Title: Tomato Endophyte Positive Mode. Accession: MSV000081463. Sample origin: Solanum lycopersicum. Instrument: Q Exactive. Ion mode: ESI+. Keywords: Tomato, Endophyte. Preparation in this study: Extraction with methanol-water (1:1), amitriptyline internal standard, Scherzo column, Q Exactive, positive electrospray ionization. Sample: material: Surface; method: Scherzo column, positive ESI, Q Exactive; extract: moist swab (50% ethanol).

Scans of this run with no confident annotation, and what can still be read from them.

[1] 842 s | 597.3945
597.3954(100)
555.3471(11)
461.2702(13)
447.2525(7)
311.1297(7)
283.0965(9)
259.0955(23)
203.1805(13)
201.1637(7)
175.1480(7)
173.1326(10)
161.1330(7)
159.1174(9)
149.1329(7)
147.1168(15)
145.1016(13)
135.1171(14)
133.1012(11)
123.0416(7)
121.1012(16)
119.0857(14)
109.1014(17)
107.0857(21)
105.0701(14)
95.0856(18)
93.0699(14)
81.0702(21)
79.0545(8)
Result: Ion formula C40H53O4+; adduct and structure open. Class: Prenol lipids. (p = 0.92).
Peak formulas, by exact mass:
79.0545 C6H7+
81.0702 C6H9+
93.0699 C7H9+
95.0856 C7H11+
105.0701 C8H9+
107.0857 C8H11+
109.1014 C8H13+
119.0857 C9H11+
121.1012 C9H13+
133.1012 C10H13+
135.1171 C10H15+
145.1016 C11H13+
147.1168 C11H15+
149.1329 C11H17+
159.1174 C12H15+
161.1330 C12H17+
173.1326 C13H17+
175.1480 C13H19+
201.1637 C15H21+
203.1805 C15H23+
283.0965 C17H15O4+
311.1297 C19H19O4+
447.2525 C29H35O4+
461.2702 C30H37O4+
555.3471 C37H47O4+ (loss of C3H6)
597.3954 precursor

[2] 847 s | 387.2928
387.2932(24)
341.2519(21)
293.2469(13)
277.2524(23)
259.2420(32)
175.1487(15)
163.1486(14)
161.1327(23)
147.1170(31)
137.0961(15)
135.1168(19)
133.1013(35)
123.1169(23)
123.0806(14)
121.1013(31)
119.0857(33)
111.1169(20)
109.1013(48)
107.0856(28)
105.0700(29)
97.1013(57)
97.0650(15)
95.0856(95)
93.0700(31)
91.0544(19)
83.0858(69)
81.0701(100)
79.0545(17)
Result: Mass differences fit C2H6O to 341.2519. Formula candidates: C22H43O3S+ 0.54. Under C22H43O3S+: fragments: 341.2519 C20H37O2S+, 293.2469 C19H33O2+, 277.2524 C19H33O+, 259.2420 C19H31+, 175.1487 C13H19+, 163.1486 C12H19+, 161.1327 C12H17+, 147.1170 C11H15+, 137.0961 C9H13O+, 135.1168 C10H15+, 133.1013 C10H13+, 123.1169 C9H15+, 123.0806 C8H11O+, 121.1013 C9H13+, 119.0857 C9H11+, 111.1169 C8H15+, 109.1013 C8H13+, 107.0856 C8H11+, 105.0700 C8H9+, 97.1013 C7H13+, 97.0650 C6H9O+, 95.0856 C7H11+, 93.0700 C7H9+, 91.0544 C7H7+, 83.0858 C6H11+, 81.0701 C6H9+, 79.0545 C6H7+.

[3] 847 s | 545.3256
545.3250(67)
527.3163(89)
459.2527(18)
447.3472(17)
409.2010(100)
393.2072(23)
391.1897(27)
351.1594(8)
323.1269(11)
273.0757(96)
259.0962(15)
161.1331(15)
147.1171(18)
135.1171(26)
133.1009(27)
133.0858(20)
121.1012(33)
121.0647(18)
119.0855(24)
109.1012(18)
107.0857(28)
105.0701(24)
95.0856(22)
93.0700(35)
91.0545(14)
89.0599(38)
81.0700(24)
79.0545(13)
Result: Best ion formula, uncertain: C35H45O5+. (p = 0.54).
Peak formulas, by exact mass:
79.0545 C6H7+
81.0700 C6H9+
91.0545 C7H7+
93.0700 C7H9+
95.0856 C7H11+
105.0701 C8H9+
107.0857 C8H11+
109.1012 C8H13+
119.0855 C9H11+
121.0647 C8H9O+
121.1012 C9H13+
133.1009 C10H13+
135.1171 C10H15+
147.1171 C11H15+
161.1331 C12H17+
259.0962 C15H15O4+
273.0757 C15H13O5+
323.1269 C20H19O4+
351.1594 C22H23O4+
391.1897 C25H27O4+
393.2072 C25H29O4+
409.2010 C25H29O5+
459.2527 C30H35O4+ (loss of C5H10O)
527.3163 C35H43O4+ (loss of H2O)
545.3250 precursor

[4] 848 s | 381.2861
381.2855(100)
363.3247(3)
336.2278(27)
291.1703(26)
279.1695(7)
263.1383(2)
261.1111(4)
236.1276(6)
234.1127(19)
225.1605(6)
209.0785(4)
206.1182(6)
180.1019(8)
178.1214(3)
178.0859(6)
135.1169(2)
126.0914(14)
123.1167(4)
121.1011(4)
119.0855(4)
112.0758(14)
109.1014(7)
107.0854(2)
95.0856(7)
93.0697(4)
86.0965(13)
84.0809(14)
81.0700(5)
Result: Mass differences fit C2H7N to 336.2278. Low-mass fragments fit 135.1169 C10H15+, 126.0914 C7H12NO+, 123.1167 C9H15+, 121.1011 C9H13+, 119.0855 C9H11+, 112.0758 C6H10NO+, 109.1014 C8H13+, 107.0854 C8H11+, 95.0856 C7H11+, 93.0697 C7H9+, 86.0965 C5H12N+, 84.0809 C5H10N+, 81.0700 C6H9+. Formula candidates: C20H37N4O3+ 0.10.

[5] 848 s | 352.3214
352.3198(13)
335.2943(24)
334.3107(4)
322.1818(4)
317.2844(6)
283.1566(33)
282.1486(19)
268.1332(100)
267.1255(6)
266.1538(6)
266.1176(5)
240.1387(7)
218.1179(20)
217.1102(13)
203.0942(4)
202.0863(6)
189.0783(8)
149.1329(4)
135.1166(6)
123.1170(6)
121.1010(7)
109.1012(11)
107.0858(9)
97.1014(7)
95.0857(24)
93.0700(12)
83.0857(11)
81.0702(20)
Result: Best ion formula, uncertain: C22H42NO2+.

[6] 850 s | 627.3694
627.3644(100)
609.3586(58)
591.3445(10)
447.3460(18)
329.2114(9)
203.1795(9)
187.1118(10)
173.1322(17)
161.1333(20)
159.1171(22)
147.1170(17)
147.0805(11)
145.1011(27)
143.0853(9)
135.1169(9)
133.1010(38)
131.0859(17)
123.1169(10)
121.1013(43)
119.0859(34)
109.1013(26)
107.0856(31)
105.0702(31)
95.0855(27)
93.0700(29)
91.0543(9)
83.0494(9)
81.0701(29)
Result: Mass differences fit H2O to 609.3586. Formula candidates: C40H51O6+ 0.79. Top candidate: [M+H]+ of C40H50O6. Under C40H51O6+: peaks explained: 609.3586 C40H49O5+, 329.2114 C21H29O3+, 203.1795 C15H23+, 187.1118 C13H15O+, 173.1322 C13H17+, 161.1333 C12H17+, 159.1171 C12H15+, 147.1170 C11H15+, 147.0805 C10H11O+, 145.1011 C11H13+, 143.0853 C11H11+, 135.1169 C10H15+, 133.1010 C10H13+, 131.0859 C10H11+, 123.1169 C9H15+, 121.1013 C9H13+, 119.0859 C9H11+, 109.1013 C8H13+, 107.0856 C8H11+, 105.0702 C8H9+, 95.0855 C7H11+, 93.0700 C7H9+, 91.0543 C7H7+, 83.0494 C5H7O+, 81.0701 C6H9+.

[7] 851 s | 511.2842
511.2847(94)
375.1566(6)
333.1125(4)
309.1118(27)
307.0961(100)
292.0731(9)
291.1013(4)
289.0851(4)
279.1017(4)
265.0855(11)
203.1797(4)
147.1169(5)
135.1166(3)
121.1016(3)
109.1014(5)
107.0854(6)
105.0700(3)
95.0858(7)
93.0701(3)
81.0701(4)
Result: Formula candidates: C34H39O4+ 0.66; C26H43N2O6S+ 0.17. Under C34H39O4+: assigned ions: 333.1125 C21H17O4+, 309.1118 C19H17O4+, 307.0961 C19H15O4+, 279.1017 C18H15O3+, 265.0855 C17H13O3+, 147.1169 C11H15+, 109.1014 C8H13+, 107.0854 C8H11+, 95.0858 C7H11+, 81.0701 C6H9+.

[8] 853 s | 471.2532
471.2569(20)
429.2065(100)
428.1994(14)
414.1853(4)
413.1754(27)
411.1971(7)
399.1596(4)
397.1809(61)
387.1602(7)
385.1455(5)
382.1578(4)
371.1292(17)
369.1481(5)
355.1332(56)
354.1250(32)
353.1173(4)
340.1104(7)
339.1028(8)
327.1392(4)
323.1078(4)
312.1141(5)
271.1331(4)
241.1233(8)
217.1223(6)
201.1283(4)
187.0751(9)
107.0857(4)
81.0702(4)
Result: Mass differences fit C3H6 to 429.2065. Formula candidates: C31H35O4+ 0.82. Under C31H35O4+: main product ions: 429.2065 C28H29O4+, 413.1754 C27H25O4+, 411.1971 C28H27O3+, 399.1596 C26H23O4+, 397.1809 C27H25O3+, 387.1602 C25H23O4+, 385.1455 C25H21O4+, 371.1292 C24H19O4+, 369.1481 C25H21O3+, 355.1332 C24H19O3+, 327.1392 C23H19O2+, 271.1331 C17H19O3+, 241.1233 C16H17O2+, 217.1223 C14H17O2+, 201.1283 C14H17O+, 187.0751 C12H11O2+, 107.0857 C8H11+, 81.0702 C6H9+.
